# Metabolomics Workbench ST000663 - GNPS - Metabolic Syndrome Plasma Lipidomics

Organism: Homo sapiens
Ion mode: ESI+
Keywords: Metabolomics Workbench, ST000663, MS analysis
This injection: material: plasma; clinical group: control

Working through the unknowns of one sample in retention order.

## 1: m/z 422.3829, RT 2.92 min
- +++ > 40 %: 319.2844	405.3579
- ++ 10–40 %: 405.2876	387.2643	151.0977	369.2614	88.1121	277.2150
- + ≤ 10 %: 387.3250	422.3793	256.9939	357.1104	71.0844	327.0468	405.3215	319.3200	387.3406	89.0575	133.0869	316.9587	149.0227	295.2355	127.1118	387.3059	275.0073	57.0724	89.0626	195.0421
Neutral losses: NH3 to 405.3579. C23H52NO5+; most likely C23H48O5 as [M+NH4]+. No structure assigned. This scan alone may not settle the call.

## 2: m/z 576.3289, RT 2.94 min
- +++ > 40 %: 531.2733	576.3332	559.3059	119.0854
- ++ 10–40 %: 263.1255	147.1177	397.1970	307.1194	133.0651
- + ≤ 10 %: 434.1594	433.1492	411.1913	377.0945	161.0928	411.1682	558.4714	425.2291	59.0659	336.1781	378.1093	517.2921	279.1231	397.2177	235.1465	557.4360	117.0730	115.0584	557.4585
Neutral losses: NH3 to 559.3059, C2H7N to 531.2733. By mass alone: 147.1177 C11H15+, 119.0854 C9H11+. Tentative formulas, best first: C31H50N3O3S2+, score 0.16.

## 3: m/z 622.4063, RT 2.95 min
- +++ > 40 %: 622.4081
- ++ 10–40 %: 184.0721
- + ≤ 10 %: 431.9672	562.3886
Composition C31H61NO9P+; not identified further. This scan alone may not settle the call.

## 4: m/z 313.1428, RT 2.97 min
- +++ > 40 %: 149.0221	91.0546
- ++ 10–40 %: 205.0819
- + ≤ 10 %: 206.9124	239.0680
Composition C19H21O4+; not identified further. This scan alone may not settle the call.

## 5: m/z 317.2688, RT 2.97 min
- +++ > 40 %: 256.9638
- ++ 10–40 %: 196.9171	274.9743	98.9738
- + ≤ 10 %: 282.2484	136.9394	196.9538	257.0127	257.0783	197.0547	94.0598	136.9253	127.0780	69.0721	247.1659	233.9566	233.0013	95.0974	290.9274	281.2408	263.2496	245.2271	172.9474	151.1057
C18H37O4+; most likely C18H36O4 as [M+H]+. No structure assigned. Some main peaks are unassigned, so the spectrum may be mixed.

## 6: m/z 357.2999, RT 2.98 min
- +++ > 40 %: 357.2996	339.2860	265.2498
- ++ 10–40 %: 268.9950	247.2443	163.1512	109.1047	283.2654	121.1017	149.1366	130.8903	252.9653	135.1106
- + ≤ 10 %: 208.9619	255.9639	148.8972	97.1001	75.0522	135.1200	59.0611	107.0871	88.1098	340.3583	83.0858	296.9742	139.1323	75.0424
Composition C21H41O4+; not identified further. This scan alone may not settle the call.

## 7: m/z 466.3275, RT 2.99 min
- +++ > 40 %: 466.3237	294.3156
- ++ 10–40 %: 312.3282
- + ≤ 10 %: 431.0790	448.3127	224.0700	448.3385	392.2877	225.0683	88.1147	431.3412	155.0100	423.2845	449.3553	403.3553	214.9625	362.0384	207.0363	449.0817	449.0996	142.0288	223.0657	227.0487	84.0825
Tentative formulas, best first: C23H49NO6P+, score 0.38. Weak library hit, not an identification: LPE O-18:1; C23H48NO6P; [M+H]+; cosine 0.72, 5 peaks.

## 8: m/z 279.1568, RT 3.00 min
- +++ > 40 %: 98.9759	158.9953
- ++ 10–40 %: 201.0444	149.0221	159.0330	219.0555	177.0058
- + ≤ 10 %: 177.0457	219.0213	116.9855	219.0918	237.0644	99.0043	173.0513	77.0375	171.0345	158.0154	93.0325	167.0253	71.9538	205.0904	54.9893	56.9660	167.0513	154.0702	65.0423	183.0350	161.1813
Reads as calcium adduct ion (CaC10H27N2O4+).

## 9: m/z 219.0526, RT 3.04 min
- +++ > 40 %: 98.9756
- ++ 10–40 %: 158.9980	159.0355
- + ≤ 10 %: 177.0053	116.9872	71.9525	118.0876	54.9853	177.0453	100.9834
Likely metal adduct ion.

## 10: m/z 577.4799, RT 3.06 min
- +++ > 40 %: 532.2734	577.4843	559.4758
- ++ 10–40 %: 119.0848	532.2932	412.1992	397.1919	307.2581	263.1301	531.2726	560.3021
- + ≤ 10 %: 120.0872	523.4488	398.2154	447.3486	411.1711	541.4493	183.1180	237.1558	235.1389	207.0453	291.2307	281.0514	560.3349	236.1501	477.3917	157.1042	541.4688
Best ion formula, uncertain: C36H65O5+. This scan alone may not settle the call.

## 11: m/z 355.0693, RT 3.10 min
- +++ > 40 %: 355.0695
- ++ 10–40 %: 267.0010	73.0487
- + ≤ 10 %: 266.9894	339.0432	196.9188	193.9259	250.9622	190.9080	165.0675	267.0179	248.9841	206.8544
Likely siloxane background ion. This scan alone may not settle the call.

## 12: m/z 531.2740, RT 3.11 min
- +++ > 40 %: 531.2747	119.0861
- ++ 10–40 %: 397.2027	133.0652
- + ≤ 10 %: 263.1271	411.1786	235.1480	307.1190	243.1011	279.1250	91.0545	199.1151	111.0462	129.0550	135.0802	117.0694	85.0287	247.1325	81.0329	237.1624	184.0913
Best ion formula, uncertain: C33H39O6+. This ion alone may not settle the call.

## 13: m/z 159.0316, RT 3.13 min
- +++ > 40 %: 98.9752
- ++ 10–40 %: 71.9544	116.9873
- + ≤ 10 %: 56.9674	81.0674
Likely inorganic or metal-containing ion.

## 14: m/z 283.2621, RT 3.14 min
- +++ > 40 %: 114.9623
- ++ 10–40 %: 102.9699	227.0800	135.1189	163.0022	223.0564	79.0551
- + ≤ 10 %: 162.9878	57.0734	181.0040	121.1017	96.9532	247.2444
Best ion formula, uncertain: C18H35O2+. This scan alone may not settle the call. Some main peaks are unassigned, so the spectrum may be mixed.

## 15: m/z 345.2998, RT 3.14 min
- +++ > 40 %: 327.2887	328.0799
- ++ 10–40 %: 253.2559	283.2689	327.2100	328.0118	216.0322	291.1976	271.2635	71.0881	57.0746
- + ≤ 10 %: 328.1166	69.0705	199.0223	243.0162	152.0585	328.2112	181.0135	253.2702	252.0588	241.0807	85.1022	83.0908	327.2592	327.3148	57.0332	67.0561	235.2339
Peaks explained: 327.2887 C20H39O3+, 271.2635 C17H35O2+, 69.0705 C5H9+. C20H41O4+; most likely C20H40O4 as [M+H]+. No structure assigned. Some main peaks are unassigned, so the spectrum may be mixed.

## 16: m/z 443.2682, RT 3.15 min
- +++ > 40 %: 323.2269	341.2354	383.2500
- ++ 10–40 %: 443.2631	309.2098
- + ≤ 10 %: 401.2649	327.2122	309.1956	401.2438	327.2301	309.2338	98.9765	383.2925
Neutral losses: C2H4O2 to 383.2500. Tentative formulas, best first: C21H39N4O4S+, score 0.12.

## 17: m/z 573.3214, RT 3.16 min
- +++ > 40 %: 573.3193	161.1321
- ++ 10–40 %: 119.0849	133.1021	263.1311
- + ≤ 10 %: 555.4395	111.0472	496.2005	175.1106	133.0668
By mass alone: 161.1321 C12H17+, 133.1021 C10H13+.

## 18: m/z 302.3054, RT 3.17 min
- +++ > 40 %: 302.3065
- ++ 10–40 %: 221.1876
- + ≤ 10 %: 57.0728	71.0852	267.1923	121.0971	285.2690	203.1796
Best ion formula, uncertain: C18H40NO2+.

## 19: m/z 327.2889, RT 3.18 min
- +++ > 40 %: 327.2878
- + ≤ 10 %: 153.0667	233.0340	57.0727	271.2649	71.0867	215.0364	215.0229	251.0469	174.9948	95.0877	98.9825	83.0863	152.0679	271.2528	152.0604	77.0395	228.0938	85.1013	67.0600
By mass alone: 85.1013 C6H13+, 83.0863 C6H11+, 77.0395 C6H5+.
